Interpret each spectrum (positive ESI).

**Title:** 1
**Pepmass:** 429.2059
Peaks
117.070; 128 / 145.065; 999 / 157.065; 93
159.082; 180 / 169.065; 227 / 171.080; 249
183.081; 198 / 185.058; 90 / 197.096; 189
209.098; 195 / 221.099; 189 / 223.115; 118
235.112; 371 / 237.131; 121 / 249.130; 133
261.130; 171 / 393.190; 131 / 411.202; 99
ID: Best ion formula, uncertain: C28H29O4+. This ion alone may not settle the call. (p = 0.73). Elutes at 200 s.
Assigned peaks: 235.112 C17H15O+ | 197.096 C14H13O+ | 183.081 C13H11O+ | 171.080 C12H11O+ | 169.065 C12H9O+ | 157.065 C11H9O+ | 145.065 C10H9O+ | 117.070 C9H9+

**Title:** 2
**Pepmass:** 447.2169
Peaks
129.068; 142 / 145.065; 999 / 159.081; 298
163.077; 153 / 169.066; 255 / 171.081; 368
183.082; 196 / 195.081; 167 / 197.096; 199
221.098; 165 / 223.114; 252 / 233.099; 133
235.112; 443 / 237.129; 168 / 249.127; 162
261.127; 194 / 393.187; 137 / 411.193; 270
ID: Best ion formula, uncertain: C28H31O5+. (p = 0.79). Elutes at 202 s.
Assigned peaks: 261.127 C19H17O+ | 249.127 C18H17O+ | 235.112 C17H15O+ | 197.096 C14H13O+ | 195.081 C14H11O+ | 171.081 C12H11O+ | 159.081 C11H11O+ | 145.065 C10H9O+

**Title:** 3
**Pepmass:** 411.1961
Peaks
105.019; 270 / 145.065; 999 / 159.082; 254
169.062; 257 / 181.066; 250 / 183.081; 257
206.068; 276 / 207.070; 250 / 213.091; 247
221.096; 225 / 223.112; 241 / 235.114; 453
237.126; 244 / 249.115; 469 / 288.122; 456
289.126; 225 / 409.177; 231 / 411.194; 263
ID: Unassigned. Elutes at 202 s.

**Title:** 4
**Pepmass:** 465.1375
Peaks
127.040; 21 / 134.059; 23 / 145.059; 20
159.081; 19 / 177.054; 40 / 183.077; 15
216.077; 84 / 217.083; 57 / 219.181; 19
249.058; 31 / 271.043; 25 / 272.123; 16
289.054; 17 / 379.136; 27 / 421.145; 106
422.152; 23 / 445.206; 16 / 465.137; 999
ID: Best ion formula, uncertain: C20H26NaO11+. Elutes at 203 s.

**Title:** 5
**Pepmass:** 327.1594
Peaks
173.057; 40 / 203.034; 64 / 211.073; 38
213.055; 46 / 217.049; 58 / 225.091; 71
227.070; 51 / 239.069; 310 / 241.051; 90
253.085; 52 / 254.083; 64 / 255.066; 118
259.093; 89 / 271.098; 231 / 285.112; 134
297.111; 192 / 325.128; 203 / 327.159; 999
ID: Ion C20H23O4+, likely [M+H]+ of C20H22O4; structure open. Elutes at 207 s.

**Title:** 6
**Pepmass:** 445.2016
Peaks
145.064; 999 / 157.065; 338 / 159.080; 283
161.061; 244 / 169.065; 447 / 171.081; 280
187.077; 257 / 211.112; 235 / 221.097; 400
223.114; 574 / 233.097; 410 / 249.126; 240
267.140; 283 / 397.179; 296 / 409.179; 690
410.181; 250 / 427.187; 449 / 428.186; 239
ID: Best ion formula, uncertain: C28H29O5+. (p = 0.51). Elutes at 208 s.
Assigned peaks: 409.179 C28H25O3+ (2 H2O lost) | 397.179 C27H25O3+ (CH4O2 lost) | 233.097 C17H13O+ | 211.112 C15H15O+ | 171.081 C12H11O+ | 169.065 C12H9O+ | 159.080 C11H11O+ | 157.065 C11H9O+ | 145.064 C10H9O+

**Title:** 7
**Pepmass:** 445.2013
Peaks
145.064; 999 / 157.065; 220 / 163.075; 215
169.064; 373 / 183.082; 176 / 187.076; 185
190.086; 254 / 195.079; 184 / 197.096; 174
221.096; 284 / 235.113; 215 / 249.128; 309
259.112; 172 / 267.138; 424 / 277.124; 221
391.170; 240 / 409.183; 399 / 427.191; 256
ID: Best ion formula, uncertain: C28H29O5+. (p = 0.51). Elutes at 208 s.
Assigned peaks: 427.191 C28H27O4+ (H2O lost) | 391.170 C28H23O2+ (3 H2O lost) | 267.138 C18H19O2+ | 259.112 C19H15O+ | 249.128 C18H17O+ | 221.096 C16H13O+ | 197.096 C14H13O+ | 187.076 C12H11O2+ | 169.064 C12H9O+ | 163.075 C10H11O2+ | 157.065 C11H9O+ | 145.064 C10H9O+

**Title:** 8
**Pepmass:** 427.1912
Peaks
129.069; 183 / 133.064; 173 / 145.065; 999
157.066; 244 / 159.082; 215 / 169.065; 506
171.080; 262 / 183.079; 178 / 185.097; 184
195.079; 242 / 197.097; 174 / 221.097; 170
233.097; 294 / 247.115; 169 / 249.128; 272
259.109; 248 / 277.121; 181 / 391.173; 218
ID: Best ion formula, uncertain: C28H27O4+. (p = 0.51). Elutes at 209 s.
Assigned peaks: 277.121 C19H17O2+ | 249.128 C18H17O+ | 233.097 C17H13O+ | 221.097 C16H13O+ | 197.097 C14H13O+ | 185.097 C13H13O+ | 171.080 C12H11O+ | 169.065 C12H9O+ | 145.065 C10H9O+ | 133.064 C9H9O+ | 129.069 C10H9+

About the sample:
Sample origin: Citrus sinensis
Acquired on: maXis 4G
Preparation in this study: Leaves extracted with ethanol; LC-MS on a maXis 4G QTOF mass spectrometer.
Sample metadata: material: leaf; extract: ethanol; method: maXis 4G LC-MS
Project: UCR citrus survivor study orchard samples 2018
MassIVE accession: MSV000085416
